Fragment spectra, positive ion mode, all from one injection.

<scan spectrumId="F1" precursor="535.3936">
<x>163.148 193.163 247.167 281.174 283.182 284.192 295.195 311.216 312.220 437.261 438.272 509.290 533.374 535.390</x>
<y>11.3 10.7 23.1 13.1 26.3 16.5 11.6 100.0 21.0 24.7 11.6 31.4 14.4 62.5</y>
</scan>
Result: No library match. No formula scored well. Small ions: 163.148 C12H19+. Observed at 677 s.

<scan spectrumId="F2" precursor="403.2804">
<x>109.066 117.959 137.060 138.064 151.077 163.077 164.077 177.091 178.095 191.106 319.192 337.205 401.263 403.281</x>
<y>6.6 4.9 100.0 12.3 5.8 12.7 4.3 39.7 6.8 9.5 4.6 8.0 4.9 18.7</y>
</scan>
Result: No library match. Ranked ion formulas (unconfirmed): C20H39N2O6+ (score 0.11, explains 68%). Small ions: 109.066 C7H9O+. Observed at 680 s.

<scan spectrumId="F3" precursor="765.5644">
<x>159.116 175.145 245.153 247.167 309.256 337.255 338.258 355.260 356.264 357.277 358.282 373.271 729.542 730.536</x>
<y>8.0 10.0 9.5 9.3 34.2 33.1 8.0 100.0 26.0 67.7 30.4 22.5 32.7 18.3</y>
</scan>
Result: Ion formula probably C48H77O7+. This spectrum alone may not be enough to confirm it. Observed at 680 s.

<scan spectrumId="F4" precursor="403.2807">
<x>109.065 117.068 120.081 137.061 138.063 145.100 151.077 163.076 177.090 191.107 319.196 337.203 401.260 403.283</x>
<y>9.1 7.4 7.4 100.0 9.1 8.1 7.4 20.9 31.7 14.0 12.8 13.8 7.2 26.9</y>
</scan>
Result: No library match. No formula scored well. Small ions: 120.081 C8H10N+. Observed at 681 s.

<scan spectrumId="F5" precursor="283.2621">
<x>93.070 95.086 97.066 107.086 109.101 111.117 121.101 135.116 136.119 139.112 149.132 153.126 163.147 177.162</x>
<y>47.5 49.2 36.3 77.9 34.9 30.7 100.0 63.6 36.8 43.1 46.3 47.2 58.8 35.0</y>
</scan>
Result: C18H35O2+; most likely C18H34O2 as [M+H]+. No structure assigned. Observed at 686 s.
Fragment ions: m/z 93.070 C7H9+ | m/z 95.086 C7H11+ | m/z 107.086 C8H11+ | m/z 109.101 C8H13+ | m/z 111.117 C8H15+ | m/z 121.101 C9H13+ | m/z 135.116 C10H15+ | m/z 139.112 C9H15O+ | m/z 149.132 C11H17+

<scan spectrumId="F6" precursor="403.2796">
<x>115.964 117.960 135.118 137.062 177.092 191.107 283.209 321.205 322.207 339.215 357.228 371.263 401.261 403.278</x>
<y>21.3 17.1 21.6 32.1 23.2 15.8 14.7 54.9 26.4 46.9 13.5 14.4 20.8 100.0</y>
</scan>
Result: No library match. No formula scored well. Small ions: 135.118 C10H15+. Observed at 696 s.

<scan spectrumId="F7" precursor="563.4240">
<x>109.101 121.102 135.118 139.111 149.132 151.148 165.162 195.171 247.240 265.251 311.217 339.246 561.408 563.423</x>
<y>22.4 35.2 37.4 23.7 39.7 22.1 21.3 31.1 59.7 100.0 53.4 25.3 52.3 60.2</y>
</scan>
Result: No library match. No formula scored well. Small ions: 151.148 C11H19+, 149.132 C11H17+, 121.102 C9H13+, 109.101 C8H13+. Observed at 697 s.

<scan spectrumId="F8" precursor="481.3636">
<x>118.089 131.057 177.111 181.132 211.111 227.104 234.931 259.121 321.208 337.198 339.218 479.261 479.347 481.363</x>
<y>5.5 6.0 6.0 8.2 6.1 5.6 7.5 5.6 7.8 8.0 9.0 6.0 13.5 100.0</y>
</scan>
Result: Ion formula probably C30H50NaO3+. Another ion of the same compound would help confirm this. Observed at 698 s.

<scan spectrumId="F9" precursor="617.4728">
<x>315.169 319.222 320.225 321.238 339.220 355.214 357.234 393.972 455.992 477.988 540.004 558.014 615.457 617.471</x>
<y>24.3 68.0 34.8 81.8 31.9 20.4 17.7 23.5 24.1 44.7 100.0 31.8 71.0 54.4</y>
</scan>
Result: Ion formula probably C36H66NaO6+. A better scan would help confirm this. Much of the strong signal is not assigned to this ion. Observed at 703 s.

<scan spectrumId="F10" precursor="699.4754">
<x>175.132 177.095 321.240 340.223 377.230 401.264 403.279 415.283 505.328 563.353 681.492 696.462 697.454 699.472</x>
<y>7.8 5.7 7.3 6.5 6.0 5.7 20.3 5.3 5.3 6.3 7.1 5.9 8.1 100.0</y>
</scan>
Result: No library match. No formula scored well. Observed at 712 s.

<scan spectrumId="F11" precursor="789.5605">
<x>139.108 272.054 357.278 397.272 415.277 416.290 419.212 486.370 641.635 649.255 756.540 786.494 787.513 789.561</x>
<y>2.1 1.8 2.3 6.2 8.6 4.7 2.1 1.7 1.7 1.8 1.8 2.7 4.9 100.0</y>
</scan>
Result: Ion formula probably C48H78NaO7+. Observed at 715 s.

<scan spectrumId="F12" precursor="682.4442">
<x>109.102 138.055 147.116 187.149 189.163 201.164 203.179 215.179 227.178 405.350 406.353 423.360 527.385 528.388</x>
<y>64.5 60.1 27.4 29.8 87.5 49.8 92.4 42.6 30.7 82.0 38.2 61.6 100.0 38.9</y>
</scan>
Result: [M+H]+ of C44H59NO5; a weak lead is 7-Epizucchini factor A, CC1(COC(=O)c2ccccc2)CCC2(C)CCC3(C)C4=C(CCC3(C)C2C1)C1(C)CCC(OC(=O)c2ccc(N)cc2)C(C)(C)C1CC4O or something close to it. Observed at 725 s.
Fragment ions: m/z 109.102 C8H13+ | m/z 138.055 C7H8NO2+ | m/z 147.116 C11H15+ | m/z 187.149 C14H19+ | m/z 189.163 C14H21+ | m/z 201.164 C15H21+ | m/z 203.179 C15H23+ | m/z 215.179 C16H23+ | m/z 227.178 C17H23+ | m/z 405.350 C30H45+ | m/z 423.360 C30H47O+ | m/z 527.385 C37H51O2+
Possible structures for C44H59NO5 [M+H]+ (probability): 0.42 7-Epizucchini factor A, CC1(COC(=O)c2ccccc2)CCC2(C)CCC3(C)C4=C(CCC3(C)C2C1)C1(C)CCC(OC(=O)c2ccc(N)cc2)C(C)(C)C1CC4O | 0.58 not listed

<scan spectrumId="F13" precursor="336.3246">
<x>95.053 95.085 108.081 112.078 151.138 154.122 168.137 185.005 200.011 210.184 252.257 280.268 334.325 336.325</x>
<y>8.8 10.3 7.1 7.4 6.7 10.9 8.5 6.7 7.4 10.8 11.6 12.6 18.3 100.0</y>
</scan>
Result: Ion formula probably C22H42NO+. Observed at 733 s.

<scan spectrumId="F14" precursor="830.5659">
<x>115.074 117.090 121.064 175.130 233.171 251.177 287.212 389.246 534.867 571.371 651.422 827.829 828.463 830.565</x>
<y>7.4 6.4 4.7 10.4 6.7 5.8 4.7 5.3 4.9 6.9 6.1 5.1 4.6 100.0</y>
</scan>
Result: Ion formula probably C46H82NNaO8P+. A better scan would help confirm this. Observed at 744 s.

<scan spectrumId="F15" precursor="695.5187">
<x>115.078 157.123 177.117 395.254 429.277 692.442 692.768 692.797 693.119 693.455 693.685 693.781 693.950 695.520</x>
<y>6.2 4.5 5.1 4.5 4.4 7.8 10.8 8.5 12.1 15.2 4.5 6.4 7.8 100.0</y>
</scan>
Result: Composition C42H72NaO6+; not identified further. Another ion of the same compound would help confirm this. Observed at 770 s.

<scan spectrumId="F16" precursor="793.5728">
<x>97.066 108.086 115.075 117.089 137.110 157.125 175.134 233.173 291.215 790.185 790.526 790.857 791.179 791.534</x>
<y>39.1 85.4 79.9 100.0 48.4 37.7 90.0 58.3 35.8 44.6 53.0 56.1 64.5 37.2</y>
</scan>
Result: Ion formula probably C46H82O8P+. Another ion of the same compound would help confirm this. Observed at 772 s.

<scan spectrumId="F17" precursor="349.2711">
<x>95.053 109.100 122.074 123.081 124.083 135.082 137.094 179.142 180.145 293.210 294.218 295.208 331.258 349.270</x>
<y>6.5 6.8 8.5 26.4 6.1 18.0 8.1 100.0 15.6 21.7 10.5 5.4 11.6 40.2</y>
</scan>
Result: Ion formula probably C22H37O3+. Observed at 817 s.
Fragment ions: m/z 109.100 C8H13+ | m/z 123.081 C8H11O+ | m/z 135.082 C9H11O+ | m/z 179.142 C12H19O+ | m/z 293.210 C18H29O3+ loss of C4H8 | m/z 294.218 C18H30O3+• | m/z 349.270 C22H37O3+ (precursor)
Possible structures for C22H36O3 [M+H]+ (probability): 0.21 CCCC=Cc1oc(CCCCCCCCCCC(=O)O)c(C)c1C | 0.13 12,15-Epoxy-13,14-dimethyleicosa-10,12,14-trienoic acid, CCCCCc1oc(C=CCCCCCCCCC(=O)O)c(C)c1C | 0.66 not listed

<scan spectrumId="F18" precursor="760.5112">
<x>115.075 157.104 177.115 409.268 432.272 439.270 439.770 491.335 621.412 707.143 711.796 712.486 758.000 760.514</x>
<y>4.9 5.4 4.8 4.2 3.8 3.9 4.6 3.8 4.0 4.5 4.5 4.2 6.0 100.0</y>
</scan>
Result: Ion formula probably C40H75NO10P+. A better scan would help confirm this. Observed at 820 s.
Fragment ions: m/z 115.075 C6H11O2+ | m/z 432.272 C18H43NO8P+ | m/z 439.270 C24H39O7+ | m/z 491.335 C29H47O6+ | m/z 621.412 C32H62O9P+ | m/z 712.486 C39H71NO8P+ loss of CH4O2 | m/z 760.514 C40H75NO10P+ (precursor)

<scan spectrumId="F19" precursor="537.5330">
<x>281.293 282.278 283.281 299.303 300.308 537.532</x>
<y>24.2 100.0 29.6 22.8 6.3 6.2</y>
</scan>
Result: Composition C34H69N2O2+; not identified further. A better scan would help confirm this. Observed at 837 s.
Fragment ions: m/z 282.278 C18H36NO+ | m/z 537.532 C34H69N2O2+ (precursor)
Possible structures for C34H68N2O2 [M+H]+ (probability): 0.06 N-(1-amino-3-hydroxyoctadec-4-en-2-yl)hexadecanamide, CCCCCCCCCCCCCC=CC(O)C(CN)NC(=O)CCCCCCCCCCCCCCC | 0.05 N-[2-(hexadecanoylamino)ethyl]hexadecanamide, CCCCCCCCCCCCCCCC(=O)NCCNC(=O)CCCCCCCCCCCCCCC | 0.89 not listed

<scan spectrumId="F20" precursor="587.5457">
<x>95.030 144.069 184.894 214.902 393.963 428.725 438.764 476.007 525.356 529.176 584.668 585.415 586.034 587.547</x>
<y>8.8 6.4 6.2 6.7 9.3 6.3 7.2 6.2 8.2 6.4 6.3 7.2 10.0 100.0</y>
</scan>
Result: Ion formula probably C36H72N2NaO2+. Another ion of the same compound would help confirm this. Observed at 862 s.

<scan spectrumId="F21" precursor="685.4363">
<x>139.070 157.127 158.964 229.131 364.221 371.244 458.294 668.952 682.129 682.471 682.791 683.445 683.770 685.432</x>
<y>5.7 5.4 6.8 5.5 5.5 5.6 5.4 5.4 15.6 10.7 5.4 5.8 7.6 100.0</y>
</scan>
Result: Composition C42H63NaO4P+; not identified further. Another ion of the same compound would help confirm this. Observed at 885 s.

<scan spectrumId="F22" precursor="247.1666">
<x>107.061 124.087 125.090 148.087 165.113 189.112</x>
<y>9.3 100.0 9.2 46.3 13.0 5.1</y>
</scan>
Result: Ion formula probably C12H19N6+. Observed at 977 s.
Fragment ions: m/z 107.061 C6H7N2+ | m/z 124.087 C6H10N3+ | m/z 148.087 C8H10N3+ loss of C4H9N3 | m/z 165.113 C8H13N4+ loss of C4H6N2 | m/z 189.112 C10H13N4+ loss of C2H6N2

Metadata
Sample origin: Homo sapiens
MS platform: maXis
Run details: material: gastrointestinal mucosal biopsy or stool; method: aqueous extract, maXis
Project: Human dataset
